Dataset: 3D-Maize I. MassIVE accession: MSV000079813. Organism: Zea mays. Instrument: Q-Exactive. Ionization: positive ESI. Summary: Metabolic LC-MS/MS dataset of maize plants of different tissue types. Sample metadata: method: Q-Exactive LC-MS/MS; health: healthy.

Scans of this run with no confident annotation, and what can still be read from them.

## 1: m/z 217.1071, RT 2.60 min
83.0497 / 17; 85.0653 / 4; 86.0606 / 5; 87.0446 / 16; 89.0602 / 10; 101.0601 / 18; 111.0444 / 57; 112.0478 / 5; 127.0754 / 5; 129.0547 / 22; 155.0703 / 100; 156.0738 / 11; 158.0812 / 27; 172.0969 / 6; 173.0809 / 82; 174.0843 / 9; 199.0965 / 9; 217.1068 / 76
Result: Tentatively Lactone G (AA-DEG), O=C1CCCCC(=O)OCCOCCO1 or a related isomer (C10H16O5, [M+H]+). Confidence 0.62.
Possible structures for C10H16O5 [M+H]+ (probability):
- Lactone G (AA-DEG), O=C1CCCCC(=O)OCCOCCO1 0.31
- none of these 0.69

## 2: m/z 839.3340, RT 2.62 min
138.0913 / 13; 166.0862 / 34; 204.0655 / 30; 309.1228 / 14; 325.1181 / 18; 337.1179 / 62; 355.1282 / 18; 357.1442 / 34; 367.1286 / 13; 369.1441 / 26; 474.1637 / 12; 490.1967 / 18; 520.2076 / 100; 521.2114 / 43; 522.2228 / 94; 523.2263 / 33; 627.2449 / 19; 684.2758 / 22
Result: Best ion formula, uncertain: C41H51N4O15+. Confidence 0.72.

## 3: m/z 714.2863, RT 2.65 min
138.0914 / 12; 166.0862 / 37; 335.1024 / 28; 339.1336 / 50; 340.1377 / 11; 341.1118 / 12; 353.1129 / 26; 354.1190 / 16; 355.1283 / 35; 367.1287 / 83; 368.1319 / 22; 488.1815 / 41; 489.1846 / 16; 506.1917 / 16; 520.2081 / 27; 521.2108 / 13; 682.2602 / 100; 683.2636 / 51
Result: Likely formula C35H43N3O13 ([M+H]+, ion C35H44N3O13+). Confidence 0.77.

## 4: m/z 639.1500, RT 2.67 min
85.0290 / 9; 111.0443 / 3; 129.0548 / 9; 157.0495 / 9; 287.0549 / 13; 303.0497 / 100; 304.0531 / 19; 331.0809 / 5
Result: Formula candidates: C35H27O12+ (score 0.58, explains 90%). The first would be C35H26O12 as [M+H]+. By mass alone: 85.0290 C4H5O2+.

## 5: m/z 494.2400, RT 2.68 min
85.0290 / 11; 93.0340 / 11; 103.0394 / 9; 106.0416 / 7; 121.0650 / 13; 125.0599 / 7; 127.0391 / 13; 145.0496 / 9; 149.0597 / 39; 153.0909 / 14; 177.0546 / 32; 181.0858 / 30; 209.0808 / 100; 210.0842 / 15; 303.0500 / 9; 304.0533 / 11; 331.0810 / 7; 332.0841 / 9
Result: Likely formula C25H32O9 ([M+NH4]+, ion C25H36NO9+). This scan alone may not settle the call. Confidence 0.82.
Possible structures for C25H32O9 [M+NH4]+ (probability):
- COc1cc(C(OC(C)=O)C(C)Oc2c(OC)cc(C=CCO)cc2OC)cc(OC)c1OC 0.10
- none of these 0.90

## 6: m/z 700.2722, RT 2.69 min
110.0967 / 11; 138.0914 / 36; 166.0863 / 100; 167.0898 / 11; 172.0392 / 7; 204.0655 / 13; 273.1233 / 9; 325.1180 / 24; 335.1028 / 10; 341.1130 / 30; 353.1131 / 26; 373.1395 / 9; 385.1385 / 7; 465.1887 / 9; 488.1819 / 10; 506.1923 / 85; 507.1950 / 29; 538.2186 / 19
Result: Best ion formula, uncertain: C34H42N3O13+. Confidence 0.67.

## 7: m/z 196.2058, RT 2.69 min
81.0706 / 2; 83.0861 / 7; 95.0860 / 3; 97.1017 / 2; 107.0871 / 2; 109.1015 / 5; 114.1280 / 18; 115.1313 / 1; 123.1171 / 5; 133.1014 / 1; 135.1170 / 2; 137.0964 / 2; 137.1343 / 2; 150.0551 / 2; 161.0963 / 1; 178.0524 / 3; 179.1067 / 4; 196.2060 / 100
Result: [M+H]+ of C13H25N; best candidate, uncertain: N,N-Dicyclohexylmethylamine, CN(C1CCCCC1)C1CCCCC1. Likely class: Organonitrogen compounds. Confidence 0.52.
Possible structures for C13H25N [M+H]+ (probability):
- N,N-Dicyclohexylmethylamine, CN(C1CCCCC1)C1CCCCC1 0.52
- CCC=CCCCNC1CCCCC1 (in silico) 0.03
- none of these 0.45

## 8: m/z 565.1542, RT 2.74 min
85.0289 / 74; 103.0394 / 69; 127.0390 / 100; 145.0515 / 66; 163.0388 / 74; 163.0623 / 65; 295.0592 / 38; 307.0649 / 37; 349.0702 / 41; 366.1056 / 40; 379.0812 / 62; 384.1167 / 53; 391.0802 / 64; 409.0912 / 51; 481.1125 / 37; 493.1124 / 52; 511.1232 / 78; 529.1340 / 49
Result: [M+H]+ of C26H28O14; probably Isoschaftoside, O=c1cc(-c2ccc(O)cc2)oc2c(C3OC(CO)C(O)C(O)C3O)c(O)c(C3OCC(O)C(O)C3O)c(O)c12 or a near isomer. Likely class: Flavonoids. Confidence 0.89.
Possible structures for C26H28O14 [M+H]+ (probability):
- Schaftoside, O=c1cc(-c2ccc(O)cc2)oc2c(C3OCC(O)C(O)C3O)c(O)c(C3OC(CO)C(O)C(O)C3O)c(O)c12 0.26
- Isoschaftoside, O=c1cc(-c2ccc(O)cc2)oc2c(C3OC(CO)C(O)C(O)C3O)c(O)c(C3OCC(O)C(O)C3O)c(O)c12 0.11
- O=c1c(C2OCC(O)C(O)C2O)c(-c2ccc(O)cc2)oc2cc(O)c(C3OC(CO)C(O)C(O)C3O)c(O)c12 0.05
- O=c1c(C2OCC(O)C(O)C2O)c(-c2ccc(O)cc2)oc2c(C3OC(CO)C(O)C(O)C3O)c(O)cc(O)c12 0.04
- none of these 0.54

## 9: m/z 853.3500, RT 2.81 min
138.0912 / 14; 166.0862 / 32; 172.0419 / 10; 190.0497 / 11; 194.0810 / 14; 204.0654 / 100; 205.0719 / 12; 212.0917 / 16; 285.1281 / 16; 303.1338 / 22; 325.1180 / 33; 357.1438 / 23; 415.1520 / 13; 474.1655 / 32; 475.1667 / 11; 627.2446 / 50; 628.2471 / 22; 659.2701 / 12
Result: Likely formula C42H52N4O15 ([M+H]+, ion C42H53N4O15+). Likely class: Tetrapyrroles and derivatives. Confidence 0.88.

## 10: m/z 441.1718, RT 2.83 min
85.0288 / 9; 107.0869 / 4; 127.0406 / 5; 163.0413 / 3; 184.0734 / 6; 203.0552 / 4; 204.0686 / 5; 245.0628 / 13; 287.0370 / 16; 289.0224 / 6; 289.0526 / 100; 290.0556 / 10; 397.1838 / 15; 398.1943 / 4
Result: Mass differences fit CO2 to 397.1838. By mass alone: 85.0288 C4H5O2+.

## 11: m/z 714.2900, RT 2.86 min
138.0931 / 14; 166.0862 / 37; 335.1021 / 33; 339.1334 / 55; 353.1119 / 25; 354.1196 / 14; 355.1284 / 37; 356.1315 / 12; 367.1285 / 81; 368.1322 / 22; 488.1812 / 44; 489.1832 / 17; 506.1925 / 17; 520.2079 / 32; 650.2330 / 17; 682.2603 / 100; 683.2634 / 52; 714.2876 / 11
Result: Likely formula C35H43N3O13 ([M+H]+, ion C35H44N3O13+). Confidence 0.77.

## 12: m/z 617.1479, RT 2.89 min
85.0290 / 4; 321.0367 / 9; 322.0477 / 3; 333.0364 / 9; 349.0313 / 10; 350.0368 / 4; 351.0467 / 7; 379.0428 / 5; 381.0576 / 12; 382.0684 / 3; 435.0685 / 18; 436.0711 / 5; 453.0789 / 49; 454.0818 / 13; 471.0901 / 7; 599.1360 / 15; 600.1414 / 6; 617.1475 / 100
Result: [M+Na]+ of C27H30O15; probably 2''-O-rhamnosylisoorietin, CC1OC(OC2C(c3c(O)cc4oc(-c5ccc(O)c(O)c5)cc(=O)c4c3O)OC(CO)C(O)C2O)C(O)C(O)C1O or a near isomer. Confidence 0.85.
Possible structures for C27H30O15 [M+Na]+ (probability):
- 2''-O-rhamnosylisoorietin, CC1OC(OC2C(c3c(O)cc4oc(-c5ccc(O)c(O)c5)cc(=O)c4c3O)OC(CO)C(O)C2O)C(O)C(O)C1O 0.33
- Orientin 2''-O-rhamnoside, CC1OC(OC2C(c3c(O)cc(O)c4c(=O)cc(-c5ccc(O)c(O)c5)oc34)OC(CO)C(O)C2O)C(O)C(O)C1O 0.04
- none of these 0.63

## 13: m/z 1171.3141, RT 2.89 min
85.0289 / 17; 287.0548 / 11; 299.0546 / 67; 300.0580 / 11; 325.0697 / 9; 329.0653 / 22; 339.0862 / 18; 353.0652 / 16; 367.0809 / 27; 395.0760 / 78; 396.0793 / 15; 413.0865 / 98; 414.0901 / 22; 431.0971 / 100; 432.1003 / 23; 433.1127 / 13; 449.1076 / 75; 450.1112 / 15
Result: Best ion formula, uncertain: C54H59O29+. This ion alone may not settle the call. Confidence 0.84.

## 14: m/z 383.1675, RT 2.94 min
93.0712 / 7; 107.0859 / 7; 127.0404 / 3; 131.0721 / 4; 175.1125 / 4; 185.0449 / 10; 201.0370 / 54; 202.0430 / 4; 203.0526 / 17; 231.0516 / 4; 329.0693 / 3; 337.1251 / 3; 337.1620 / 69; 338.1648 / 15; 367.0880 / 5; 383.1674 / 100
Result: Likely formula C17H28O8 ([M+Na]+, ion C17H28NaO8+). Confidence 0.80.

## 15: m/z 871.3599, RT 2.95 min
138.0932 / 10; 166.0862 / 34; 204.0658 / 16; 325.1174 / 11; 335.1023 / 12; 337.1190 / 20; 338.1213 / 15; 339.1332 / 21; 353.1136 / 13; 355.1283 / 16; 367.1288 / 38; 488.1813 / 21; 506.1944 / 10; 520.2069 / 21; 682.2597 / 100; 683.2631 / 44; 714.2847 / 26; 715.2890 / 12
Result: Best ion formula, uncertain: C42H55N4O16+. This ion alone may not settle the call. Confidence 0.82.

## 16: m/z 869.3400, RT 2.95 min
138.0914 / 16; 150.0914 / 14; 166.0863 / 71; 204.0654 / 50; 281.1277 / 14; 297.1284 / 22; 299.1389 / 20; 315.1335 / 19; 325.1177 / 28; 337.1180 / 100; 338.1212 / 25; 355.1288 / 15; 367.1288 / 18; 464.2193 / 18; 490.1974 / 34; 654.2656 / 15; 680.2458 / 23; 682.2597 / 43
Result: No annotation.

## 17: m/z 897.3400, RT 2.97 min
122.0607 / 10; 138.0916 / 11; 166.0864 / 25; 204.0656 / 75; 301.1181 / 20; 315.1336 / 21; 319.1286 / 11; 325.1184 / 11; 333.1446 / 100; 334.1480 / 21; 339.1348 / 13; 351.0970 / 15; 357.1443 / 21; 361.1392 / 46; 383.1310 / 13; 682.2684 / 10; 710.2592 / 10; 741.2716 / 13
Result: By mass alone: 138.0916 C8H12NO+, 122.0607 C7H8NO+.

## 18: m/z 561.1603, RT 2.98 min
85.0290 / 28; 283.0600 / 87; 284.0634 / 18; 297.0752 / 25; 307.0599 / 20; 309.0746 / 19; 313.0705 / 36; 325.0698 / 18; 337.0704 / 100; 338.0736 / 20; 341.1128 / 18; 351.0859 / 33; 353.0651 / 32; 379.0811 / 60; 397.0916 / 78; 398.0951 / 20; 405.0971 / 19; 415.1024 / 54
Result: [M+H]+ of C27H28O13; probably cassiaoccidentalin A, CC1OC(c2c(O)cc3oc(-c4ccc(O)cc4)cc(=O)c3c2O)C(OC2OC(C)C(O)C(O)C2O)C(=O)C1O or a near isomer. Likely class: Flavonoids. Confidence 0.90.
Possible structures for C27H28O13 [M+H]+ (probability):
- cassiaoccidentalin A, CC1OC(c2c(O)cc3oc(-c4ccc(O)cc4)cc(=O)c3c2O)C(OC2OC(C)C(O)C(O)C2O)C(=O)C1O 0.16
- CC1OC(c2c(O)cc(O)c3c(=O)cc(-c4ccc(O)cc4)oc23)C(OC2OC(C)C(O)C(O)C2O)C(=O)C1O 0.04
- none of these 0.80

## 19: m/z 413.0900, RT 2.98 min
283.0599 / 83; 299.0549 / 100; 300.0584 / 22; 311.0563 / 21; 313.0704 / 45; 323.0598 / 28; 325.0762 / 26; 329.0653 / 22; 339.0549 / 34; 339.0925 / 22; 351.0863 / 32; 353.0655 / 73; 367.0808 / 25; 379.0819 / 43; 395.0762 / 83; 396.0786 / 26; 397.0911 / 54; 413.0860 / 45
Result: Best ion formula, uncertain: C14H21O14+. Possibly formed in the source. Much of the strong signal is not assigned to this ion.

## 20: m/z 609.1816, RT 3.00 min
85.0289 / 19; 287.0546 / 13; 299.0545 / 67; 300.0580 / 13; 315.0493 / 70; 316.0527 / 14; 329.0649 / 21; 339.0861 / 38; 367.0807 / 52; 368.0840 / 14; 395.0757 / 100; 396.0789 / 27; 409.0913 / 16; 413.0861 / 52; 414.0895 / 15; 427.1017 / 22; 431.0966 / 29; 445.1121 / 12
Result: The ion is C28H33O15+. Likely class: Flavonoids. Confidence 0.99.

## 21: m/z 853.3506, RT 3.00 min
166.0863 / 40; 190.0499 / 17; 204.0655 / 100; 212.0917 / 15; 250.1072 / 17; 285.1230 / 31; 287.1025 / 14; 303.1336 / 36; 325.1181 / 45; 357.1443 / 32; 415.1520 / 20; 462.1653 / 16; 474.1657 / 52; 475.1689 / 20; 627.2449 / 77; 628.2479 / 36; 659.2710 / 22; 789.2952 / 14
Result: Likely formula C42H52N4O15 ([M+H]+, ion C42H53N4O15+). Likely class: Tetrapyrroles and derivatives. Confidence 0.87.

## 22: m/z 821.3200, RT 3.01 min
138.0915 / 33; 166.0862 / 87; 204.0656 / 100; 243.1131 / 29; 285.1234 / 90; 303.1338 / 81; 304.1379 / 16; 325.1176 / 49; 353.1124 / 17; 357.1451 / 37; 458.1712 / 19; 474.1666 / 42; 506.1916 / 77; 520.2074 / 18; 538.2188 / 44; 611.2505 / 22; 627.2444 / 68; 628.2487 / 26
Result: Best ion formula, uncertain: C41H49N4O14+. This ion alone may not settle the call. Confidence 0.60.

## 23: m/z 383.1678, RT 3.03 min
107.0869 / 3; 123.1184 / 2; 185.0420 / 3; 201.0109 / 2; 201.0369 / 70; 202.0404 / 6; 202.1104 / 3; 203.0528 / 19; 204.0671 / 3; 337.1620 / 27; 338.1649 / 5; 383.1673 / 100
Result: Likely formula C17H28O8 ([M+Na]+, ion C17H28NaO8+). Confidence 0.82.

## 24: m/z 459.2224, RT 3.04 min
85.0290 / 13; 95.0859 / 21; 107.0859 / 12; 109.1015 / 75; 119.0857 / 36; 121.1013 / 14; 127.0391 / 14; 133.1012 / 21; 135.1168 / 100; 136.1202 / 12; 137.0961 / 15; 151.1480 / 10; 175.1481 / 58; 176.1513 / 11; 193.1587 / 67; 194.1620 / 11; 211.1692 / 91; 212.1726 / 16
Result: Tentatively CC1=CC(=O)CC(C)(C)C1CCC(C)OC1OC(COC(=O)CC(=O)O)C(O)C(O)C1O or a related isomer (C22H34O10, [M+H]+). Likely class: Fatty Acyls. Confidence 0.68.
Possible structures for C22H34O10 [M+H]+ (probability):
- CC1=CC(=O)CC(C)(C)C1CCC(C)OC1OC(COC(=O)CC(=O)O)C(O)C(O)C1O 0.68
- none of these 0.32

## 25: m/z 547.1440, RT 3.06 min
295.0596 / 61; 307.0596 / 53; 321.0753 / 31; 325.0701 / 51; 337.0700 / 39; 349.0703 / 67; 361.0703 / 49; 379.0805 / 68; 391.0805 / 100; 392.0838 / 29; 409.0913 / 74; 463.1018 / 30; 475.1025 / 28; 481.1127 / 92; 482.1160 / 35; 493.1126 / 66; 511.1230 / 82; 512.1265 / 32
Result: The ion is C26H27O13+. Likely class: Flavonoids. Confidence 1.00.
